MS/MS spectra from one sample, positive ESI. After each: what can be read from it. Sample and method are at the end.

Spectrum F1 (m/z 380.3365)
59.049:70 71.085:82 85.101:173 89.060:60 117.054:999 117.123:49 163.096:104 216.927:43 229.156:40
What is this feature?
Tentative composition C20H46NO5+. tR 19.2 min.
Peaks:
  m/z 59.049 C3H7O+
  m/z 71.085 C5H11+
  m/z 85.101 C6H13+
  m/z 117.054 C5H9O3+
  m/z 163.096 C7H15O4+

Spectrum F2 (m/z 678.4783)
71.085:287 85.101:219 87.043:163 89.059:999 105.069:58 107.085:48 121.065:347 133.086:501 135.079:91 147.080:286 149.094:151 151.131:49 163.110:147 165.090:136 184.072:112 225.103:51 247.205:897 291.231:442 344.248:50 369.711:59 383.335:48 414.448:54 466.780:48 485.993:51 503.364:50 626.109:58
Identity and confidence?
[M+NH4]+ of C35H64O11; a weak lead is CC(C)CCCCCCc1ccc(OCCOCCOCCOCCOCCOCCOCCOCCOCCOCCO)cc1 or something close to it. Likely class: Phenol ethers. tR 19.4 min.
Possible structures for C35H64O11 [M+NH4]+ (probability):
  CCCCCCCCCc1ccc(OCCOCCOCCOCCOCCOCCOCCOCCOCCOCCO)cc1 (0.29)
  CCCCCCC(C)(C)c1ccc(OCCOCCOCCOCCOCCOCCOCCOCCOCCOCCO)cc1 (0.14)
  CC(C)C(C)CC(C)(C)c1ccc(OCCOCCOCCOCCOCCOCCOCCOCCOCCOCCO)cc1 (0.06)
  CC(C)CCCCCCc1ccc(OCCOCCOCCOCCOCCOCCOCCOCCOCCOCCO)cc1 (0.03)
  other (0.48)
Peaks:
  m/z 71.085 C5H11+
  m/z 85.101 C6H13+
  m/z 87.043 C4H7O2+
  m/z 89.059 C4H9O2+
  m/z 105.069 C8H9+
  m/z 107.085 C8H11+
  m/z 121.065 C8H9O+
  m/z 133.086 C6H13O3+
  m/z 147.080 C10H11O+
  m/z 163.110 C11H15O+
  m/z 165.090 C10H13O2+
  m/z 184.072 C9H12O4+•
  m/z 247.205 C17H27O+
  m/z 291.231 C19H31O2+

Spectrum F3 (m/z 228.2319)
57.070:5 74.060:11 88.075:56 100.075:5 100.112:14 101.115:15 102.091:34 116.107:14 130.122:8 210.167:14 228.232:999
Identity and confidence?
Likely Tetradecanamide, CCCCCCCCCCCCCC(N)=O or a close isomer (C14H29NO, [M+H]+). Likely class: Fatty Acyls. tR 19.3 min.
Possible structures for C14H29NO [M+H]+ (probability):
  Tetradecanamide, CCCCCCCCCCCCCC(N)=O (0.80)
  other (0.20)
Peaks:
  m/z 57.070 C4H9+
  m/z 74.060 C3H8NO+
  m/z 88.075 C4H10NO+
  m/z 100.075 C5H10NO+
  m/z 100.112 C6H14N+
  m/z 102.091 C5H12NO+
  m/z 116.107 C6H14NO+
  m/z 130.122 C7H16NO+
  m/z 228.232 C14H30NO+ (precursor)

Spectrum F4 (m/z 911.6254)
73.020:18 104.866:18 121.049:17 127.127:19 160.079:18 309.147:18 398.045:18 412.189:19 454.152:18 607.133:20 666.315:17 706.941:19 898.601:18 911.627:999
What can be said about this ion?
Composition C45H92NaO16+; not identified further. This ion alone may not settle the call. tR 19.3 min.

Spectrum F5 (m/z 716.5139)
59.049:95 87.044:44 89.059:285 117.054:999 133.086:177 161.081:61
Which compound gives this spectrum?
[M+NH4]+ of C35H70O13; a weak lead is CCCCCCCCCCCCOCCOCCOCCOCCOCCOCCOCCOCCOCCOCCOCC(=O)OC or something close to it. Likely class: Carboxylic acids and derivatives. tR 19.8 min.
Possible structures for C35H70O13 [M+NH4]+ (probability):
  CCCCCCCCCCCCOCCOCCOCCOCCOCCOCCOCCOCCOCCOCCOCC(=O)OC (0.64)
  other (0.36)
Peaks:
  m/z 59.049 C3H7O+
  m/z 87.044 C4H7O2+
  m/z 89.059 C4H9O2+
  m/z 117.054 C5H9O3+
  m/z 133.086 C6H13O3+
  m/z 161.081 C7H13O4+

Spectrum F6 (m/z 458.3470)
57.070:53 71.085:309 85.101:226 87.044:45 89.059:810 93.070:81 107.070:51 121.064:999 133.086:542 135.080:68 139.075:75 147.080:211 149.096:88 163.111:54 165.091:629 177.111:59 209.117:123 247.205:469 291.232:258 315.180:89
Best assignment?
[M+NH4]+ of C25H44O6; a weak lead is CCCCCCCCCc1ccc(OCCOCCOCCOCCOCCO)cc1 or something close to it. Likely class: Benzene and substituted derivatives. tR 19.5 min.
Possible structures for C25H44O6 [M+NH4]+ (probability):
  CCCCCCC(C)(C)c1ccc(OCCOCCOCCOCCOCCO)cc1 (0.28)
  CCCCCCCCCc1ccc(OCCOCCOCCOCCOCCO)cc1 (0.14)
  other (0.58)
Peaks:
  m/z 57.070 C4H9+
  m/z 71.085 C5H11+
  m/z 85.101 C6H13+
  m/z 87.044 C4H7O2+
  m/z 93.070 C7H9+
  m/z 107.070 C4H11O3+
  m/z 121.064 C8H9O+
  m/z 135.080 C9H11O+
  m/z 139.075 C8H11O2+
  m/z 147.080 C10H11O+
  m/z 149.096 C10H13O+
  m/z 163.111 C11H15O+
  m/z 165.091 C10H13O2+
  m/z 209.117 C12H17O3+
  m/z 247.205 C17H27O+
  m/z 315.180 C16H27O6+

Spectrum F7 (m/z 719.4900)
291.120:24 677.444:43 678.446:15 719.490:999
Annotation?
Tentative composition C36H72NaO12+. This ion alone may not settle the call. tR 19.6 min.
Peaks:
  m/z 677.444 C33H66NaO12+
  m/z 719.490 C36H72NaO12+ (precursor)

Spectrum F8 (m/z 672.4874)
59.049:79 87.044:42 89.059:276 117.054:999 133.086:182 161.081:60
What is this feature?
[M+NH4]+ of C33H66O12; a weak lead is CCCCCCCCCCCCOCCOCCOCCOCCOCCOCCOCCOCCOCCOCC(=O)OC or something close to it. Likely class: Carboxylic acids and derivatives. tR 19.9 min.
Possible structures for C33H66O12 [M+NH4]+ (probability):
  CCCCCCCCCCCCOCCOCCOCCOCCOCCOCCOCCOCCOCCOCC(=O)OC (0.69)
  other (0.31)
Peaks:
  m/z 59.049 C3H7O+
  m/z 87.044 C4H7O2+
  m/z 89.059 C4H9O2+
  m/z 117.054 C5H9O3+
  m/z 133.086 C6H13O3+
  m/z 161.081 C7H13O4+

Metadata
Source given for the study: environmental samples
Mass spectrometer: Q Exactive
Preparation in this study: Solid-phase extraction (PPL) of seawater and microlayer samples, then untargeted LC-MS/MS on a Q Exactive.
Run details: setting: seaspray mesocosm; extract: solid-phase extraction (PPL); material: dissolved organic matter
Study: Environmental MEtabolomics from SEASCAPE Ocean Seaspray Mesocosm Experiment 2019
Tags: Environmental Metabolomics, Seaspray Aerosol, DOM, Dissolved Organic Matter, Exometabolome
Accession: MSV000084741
